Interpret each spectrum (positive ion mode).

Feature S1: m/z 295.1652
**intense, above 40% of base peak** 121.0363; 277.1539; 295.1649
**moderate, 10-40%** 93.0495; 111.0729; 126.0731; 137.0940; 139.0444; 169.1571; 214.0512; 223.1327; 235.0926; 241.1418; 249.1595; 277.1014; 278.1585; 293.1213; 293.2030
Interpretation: Formula candidates: C15H23N2O4+ 0.74. Top candidate: [M+H]+ of C15H22N2O4. Under C15H23N2O4+: fragments: 277.1539 C15H21N2O3+, 249.1595 C14H21N2O2+, 241.1418 C13H21O4+, 223.1327 C13H19O3+, 169.1571 C11H21O+. Precursor loses H2O to 277.1539, CH2O2 to 249.1595. Elutes at 3.5 min.

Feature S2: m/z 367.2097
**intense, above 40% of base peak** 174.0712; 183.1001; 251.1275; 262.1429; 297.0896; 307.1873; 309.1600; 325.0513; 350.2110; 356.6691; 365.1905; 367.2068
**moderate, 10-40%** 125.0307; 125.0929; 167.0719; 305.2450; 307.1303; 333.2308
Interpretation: Ion formula probably C16H27N6O4+. This scan alone may not settle the call. Much of the strong signal is not assigned to this ion. Elutes at 3.5 min.

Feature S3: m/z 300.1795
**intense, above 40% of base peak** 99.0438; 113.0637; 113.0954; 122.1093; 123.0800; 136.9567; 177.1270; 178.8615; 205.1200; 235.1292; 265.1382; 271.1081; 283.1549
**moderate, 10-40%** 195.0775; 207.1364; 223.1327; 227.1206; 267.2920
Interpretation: Ion formula probably C15H26NO5+. Much of the strong signal is not assigned to this ion. Elutes at 3.5 min.

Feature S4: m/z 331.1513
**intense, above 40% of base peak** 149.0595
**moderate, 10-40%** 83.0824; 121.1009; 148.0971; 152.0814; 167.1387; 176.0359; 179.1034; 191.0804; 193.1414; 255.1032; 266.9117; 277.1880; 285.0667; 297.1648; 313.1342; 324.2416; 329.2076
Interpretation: The ion is C19H23O5+. This scan alone may not settle the call. Much of the strong signal is not assigned to this ion. Elutes at 3.5 min.

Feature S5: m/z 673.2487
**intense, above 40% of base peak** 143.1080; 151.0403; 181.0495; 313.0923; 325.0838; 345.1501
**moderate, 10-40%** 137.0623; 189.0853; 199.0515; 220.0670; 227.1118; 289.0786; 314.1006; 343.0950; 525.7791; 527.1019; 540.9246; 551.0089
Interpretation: Ion formula probably C32H42NaO14+. This scan alone may not settle the call. Elutes at 3.6 min.
Assigned peaks: m/z 181.0495 C9H9O4+; m/z 227.1118 C8H19O7+; m/z 289.0786 C8H17O11+; m/z 313.0923 C14H17O8+

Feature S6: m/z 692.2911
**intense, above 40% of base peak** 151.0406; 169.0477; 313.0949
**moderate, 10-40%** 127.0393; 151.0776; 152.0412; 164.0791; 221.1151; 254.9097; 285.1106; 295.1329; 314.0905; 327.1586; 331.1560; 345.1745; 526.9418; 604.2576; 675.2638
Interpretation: Ion formula probably C34H46NO14+. Elutes at 3.6 min.
Assigned peaks: m/z 127.0393 C6H7O3+; m/z 221.1151 C13H17O3+; m/z 285.1106 C17H17O4+; m/z 295.1329 C19H19O3+; m/z 327.1586 C20H23O4+; m/z 345.1745 C13H29O10+; m/z 675.2638 C34H43O14+ (loss of NH3)

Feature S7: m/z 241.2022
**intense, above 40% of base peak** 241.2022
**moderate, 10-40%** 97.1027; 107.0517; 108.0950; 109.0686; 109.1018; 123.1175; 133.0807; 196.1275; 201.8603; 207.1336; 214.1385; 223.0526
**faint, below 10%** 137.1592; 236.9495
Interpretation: Unknown. Elutes at 3.6 min.

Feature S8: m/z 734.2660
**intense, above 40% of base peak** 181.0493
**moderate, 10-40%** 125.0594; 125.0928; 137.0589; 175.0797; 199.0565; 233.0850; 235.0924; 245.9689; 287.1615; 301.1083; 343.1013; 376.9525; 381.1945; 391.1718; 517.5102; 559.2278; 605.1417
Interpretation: Ion formula probably C35H44NO16+. Elutes at 3.6 min.
Assigned peaks: m/z 125.0594 C7H9O2+; m/z 137.0589 C8H9O2+; m/z 181.0493 C9H9O4+; m/z 287.1615 C18H23O3+; m/z 301.1083 C17H17O5+; m/z 343.1013 C15H19O9+

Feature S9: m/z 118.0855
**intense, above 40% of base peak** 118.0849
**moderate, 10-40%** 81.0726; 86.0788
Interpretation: Ion formula probably C5H12NO2+. This scan alone may not settle the call. Elutes at 3.7 min.

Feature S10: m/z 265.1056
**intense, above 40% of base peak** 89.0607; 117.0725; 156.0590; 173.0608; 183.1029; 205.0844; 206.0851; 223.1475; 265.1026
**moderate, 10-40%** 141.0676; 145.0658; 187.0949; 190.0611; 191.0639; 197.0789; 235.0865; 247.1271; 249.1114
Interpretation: Ion formula probably C14H17O5+. This scan alone may not settle the call. Elutes at 3.7 min.

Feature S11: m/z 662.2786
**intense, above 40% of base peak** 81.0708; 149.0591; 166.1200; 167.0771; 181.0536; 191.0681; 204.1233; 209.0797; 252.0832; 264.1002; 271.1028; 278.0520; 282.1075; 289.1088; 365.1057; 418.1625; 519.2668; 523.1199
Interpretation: By mass alone: 81.0708 C6H9+. Elutes at 3.9 min.

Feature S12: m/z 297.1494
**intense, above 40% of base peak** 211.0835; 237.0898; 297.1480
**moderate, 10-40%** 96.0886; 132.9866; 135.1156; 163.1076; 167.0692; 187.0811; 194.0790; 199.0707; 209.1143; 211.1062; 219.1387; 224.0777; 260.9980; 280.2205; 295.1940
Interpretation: The ion is C19H21O3+. This scan alone may not settle the call. Much of the strong signal is not assigned to this ion. Elutes at 3.9 min.

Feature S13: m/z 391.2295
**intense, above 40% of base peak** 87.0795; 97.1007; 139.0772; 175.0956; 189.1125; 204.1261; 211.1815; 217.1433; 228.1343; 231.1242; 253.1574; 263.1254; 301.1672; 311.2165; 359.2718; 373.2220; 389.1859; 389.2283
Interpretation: Ion formula probably C20H33F2O5+. This scan alone may not settle the call. Elutes at 4.0 min.

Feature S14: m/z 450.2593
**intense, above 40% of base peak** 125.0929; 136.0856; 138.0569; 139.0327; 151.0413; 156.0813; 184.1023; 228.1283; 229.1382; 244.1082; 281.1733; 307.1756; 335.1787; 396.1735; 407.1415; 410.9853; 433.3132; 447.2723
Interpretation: By mass alone: 156.0813 C11H10N+. Elutes at 4.0 min.

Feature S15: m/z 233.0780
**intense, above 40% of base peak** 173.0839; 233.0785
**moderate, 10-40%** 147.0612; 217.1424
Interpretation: Ion formula probably C11H14NaO4+. This scan alone may not settle the call. Elutes at 4.1 min.

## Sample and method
Organism: Homo sapiens
MS platform: maXis
Sample metadata: treatment: common beauty products applied; material: skin swab, Arm; method: C18 positive ESI, maXis Q-TOF; time: week 6.5; clinical group: healthy
Study: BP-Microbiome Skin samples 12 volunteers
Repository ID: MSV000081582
